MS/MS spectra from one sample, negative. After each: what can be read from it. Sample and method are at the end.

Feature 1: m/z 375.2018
strong (>30%): 59.014 [C2H3O2-]
medium (5-30%): 50.995 87.009 [C3H3O3-] 215.158 231.186 307.906
ID: Ion formula probably C18H31O8-. The spectrum may be mixed. Observed at 560 s. Collision energy 30.

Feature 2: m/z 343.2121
strong (>30%): 59.014 [C2H3O2-]
medium (5-30%): 54.978 85.105 96.007 148.824 158.091
ID: Ion formula probably C18H31O6-. The spectrum may be mixed. Observed at 572 s. Collision energy 30.

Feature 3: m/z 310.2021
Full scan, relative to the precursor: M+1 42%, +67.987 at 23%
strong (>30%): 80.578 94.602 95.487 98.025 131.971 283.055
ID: Ion formula probably C17H28NO4-. Some main peaks are unassigned, so the spectrum may be mixed. Observed at 573 s. Collision energy 30.

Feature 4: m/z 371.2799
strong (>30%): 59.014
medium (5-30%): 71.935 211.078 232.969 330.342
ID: Formula: undetermined. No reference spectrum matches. The spectrum may be mixed. Observed at 577 s. Collision energy 30.

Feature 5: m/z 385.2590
strong (>30%): 59.014 [C2H3O2-] 127.039 [C6H7O3-] 165.126
medium (5-30%): 169.185 227.003
ID: Ion formula probably C21H37O6-. The spectrum may be mixed. Observed at 578 s. Collision energy 30.

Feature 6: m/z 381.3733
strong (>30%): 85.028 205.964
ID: Ion formula probably C25H49O2-. Possibly formed in the source. The spectrum may be mixed. Observed at 578 s. Collision energy 30.

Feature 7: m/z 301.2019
strong (>30%): 59.014 [C2H3O2-] 87.009 [C3H3O3-]
medium (5-30%): 99.045 [C5H7O2-] 101.052 301.205 [precursor]
ID: Ion formula probably C16H29O5-. The spectrum may be mixed. Observed at 586 s. Collision energy 30.

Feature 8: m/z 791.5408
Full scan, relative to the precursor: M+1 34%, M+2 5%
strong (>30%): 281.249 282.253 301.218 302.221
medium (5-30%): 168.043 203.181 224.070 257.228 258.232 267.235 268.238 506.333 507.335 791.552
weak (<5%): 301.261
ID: Likely the lipid PE 40:6 (C45H78NO8P, [M-H]-). What was isolated is the M+1 isotope of that ion. Observed at 590 s. Collision energy 30.

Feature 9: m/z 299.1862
strong (>30%): 59.014 [C2H3O2-] 87.009 [C3H3O3-] 113.061 [C6H9O2-] 217.004 281.213 299.188 [precursor]
ID: Ion formula probably C16H27O5-. The spectrum may be mixed. Observed at 599 s. Collision energy 30.

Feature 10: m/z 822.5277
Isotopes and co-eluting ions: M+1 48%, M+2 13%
strong (>30%): 283.264 [C18H35O2-] 301.217 [C20H29O2-]
medium (5-30%): 198.018 [C4H9NO6P-] 203.181 [C15H23-] 257.228 [C19H29-] 538.315 [C25H49NO9P-] 822.530 [precursor]
weak (<5%): 152.910 152.996 284.269 302.223 790.509
ID: Likely formula C45H78NO10P ([M-H]-, ion C45H77NO10P-). Class: Glycerophospholipids. Observed at 603 s. Collision energy 30.
Structure candidates for C45H78NO10P [M-H]-, most likely first: CCC=CCC=CCC=CCC=CCC=CCCCC(=O)OC(COC(=O)CCCCCCCCCCCCCCCCC)COP(=O)(O)OCCNC(=O)OC (in silico) 0.10 | not listed 0.90

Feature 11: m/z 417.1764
strong (>30%): 59.014 [C2H3O2-]
medium (5-30%): 87.008 [C3H3O3-] 133.832 144.177 169.867 272.074 357.197 364.280 399.284
ID: Composition C19H29O10-; not identified further. A better scan would help confirm this. The spectrum may be mixed. Observed at 606 s. Collision energy 30.

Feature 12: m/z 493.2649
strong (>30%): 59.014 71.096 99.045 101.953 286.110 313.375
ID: Ion formula probably C23H41O11-. Another ion of the same compound would help confirm this. Some main peaks are unassigned, so the spectrum may be mixed. The spectrum may be mixed. Observed at 606 s. Collision energy 30.

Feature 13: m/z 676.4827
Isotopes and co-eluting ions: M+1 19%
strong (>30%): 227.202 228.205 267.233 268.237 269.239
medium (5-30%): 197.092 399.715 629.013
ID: Ion formula probably C36H69NO8P-. What was isolated is the M+2 isotope of that ion. Observed at 631 s. Collision energy 30.

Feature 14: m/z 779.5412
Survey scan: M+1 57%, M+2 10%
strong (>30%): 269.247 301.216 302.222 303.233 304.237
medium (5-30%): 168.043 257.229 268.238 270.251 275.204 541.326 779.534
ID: Composition C44H77NO8P-; not identified further. What was isolated is the M+1 isotope of that ion. Observed at 640 s. Collision energy 30.

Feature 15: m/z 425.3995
strong (>30%): 59.014 [C2H3O2-] 425.398 [precursor]
medium (5-30%): 50.990 105.972
ID: Ion formula probably C27H53O3-. The spectrum may be mixed. Observed at 660 s. Collision energy 30.

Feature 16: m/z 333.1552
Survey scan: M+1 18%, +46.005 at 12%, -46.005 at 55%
strong (>30%): 59.014 [C2H3O2-]
medium (5-30%): 115.924 143.072 [C7H11O3-] 330.220
ID: Ion formula probably C15H25O8-. Observed at 672 s. Collision energy 30.

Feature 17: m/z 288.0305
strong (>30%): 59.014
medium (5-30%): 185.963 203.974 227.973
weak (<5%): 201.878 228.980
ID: Formula candidates: C11H12Cl2N3O2- (80% of fragment height). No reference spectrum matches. The spectrum may be mixed. Observed at 673 s. Collision energy 30.

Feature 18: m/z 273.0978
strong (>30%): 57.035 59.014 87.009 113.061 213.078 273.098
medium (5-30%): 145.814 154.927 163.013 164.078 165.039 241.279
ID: Composition C12H17O7-; not identified further. The spectrum may be mixed. Observed at 690 s. Collision energy 30.

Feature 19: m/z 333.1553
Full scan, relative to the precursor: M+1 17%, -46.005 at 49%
strong (>30%): 59.014 [C2H3O2-] 87.009 [C3H3O3-]
medium (5-30%): 113.060 [C6H9O2-] 143.073 333.152 [precursor]
ID: Ion formula probably C15H25O8-. Observed at 696 s. Collision energy 30.

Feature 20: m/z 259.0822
strong (>30%): 59.014 [C2H3O2-] 87.008 [C3H3O3-]
medium (5-30%): 99.045 [C5H7O2-] 152.183 175.167 259.084 [precursor]
ID: Likely formula C11H16O7 ([M-H]-, ion C11H15O7-). The spectrum may be mixed. Observed at 703 s. Collision energy 30.
Structure candidates for C11H16O7 [M-H]-, most likely first: CC(=O)OC1C(C)OC(O)(C(C)=O)C1(O)C(C)=O 0.18 | CC(=O)C1(O)OC(C)C(O)(C(C)=O)C1(O)C(C)=O 0.15 | CCCCC(=O)OCC(O)C1OC(=O)C(O)=C1O 0.09 | not listed 0.58

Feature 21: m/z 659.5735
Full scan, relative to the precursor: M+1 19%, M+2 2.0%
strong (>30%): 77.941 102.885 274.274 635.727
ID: Likely inorganic or metal-containing ion. Observed at 704 s. Collision energy 30.

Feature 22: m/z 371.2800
strong (>30%): 52.367 59.014 [C2H3O2-] 73.693 87.009 [C3H3O3-] 117.746 270.668
ID: Composition C21H39O5-; not identified further. The spectrum may be mixed. Observed at 711 s. Collision energy 30.

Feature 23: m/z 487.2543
strong (>30%): 59.014 [C2H3O2-] 73.928 113.061 [C6H9O2-] 183.962
ID: Ion formula probably C24H39O10-. The spectrum may be mixed. Observed at 714 s. Collision energy 30.

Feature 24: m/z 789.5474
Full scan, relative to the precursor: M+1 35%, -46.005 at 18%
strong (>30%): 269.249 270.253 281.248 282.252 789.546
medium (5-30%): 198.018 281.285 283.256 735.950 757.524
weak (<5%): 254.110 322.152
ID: Composition C42H79NO10P-; not identified further. Class: Glycerophospholipids. What was isolated is the M+1 isotope of that ion. Observed at 718 s. Collision energy 30.

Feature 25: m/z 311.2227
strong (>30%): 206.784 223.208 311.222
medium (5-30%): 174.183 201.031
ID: Ion formula probably C18H31O4-. The spectrum may be mixed. Observed at 735 s. Collision energy 30.

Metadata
MS platform: Thermo Orbitrap ID-X Tribrid
This injection: run type: pooled QC; method: negative mode lipidomics, C18; chromatography: Reversed phase; Thermo Accucore Vanquish C18+ UHPLC (100 x 2.1mm, 1.5um); material: Worms
Data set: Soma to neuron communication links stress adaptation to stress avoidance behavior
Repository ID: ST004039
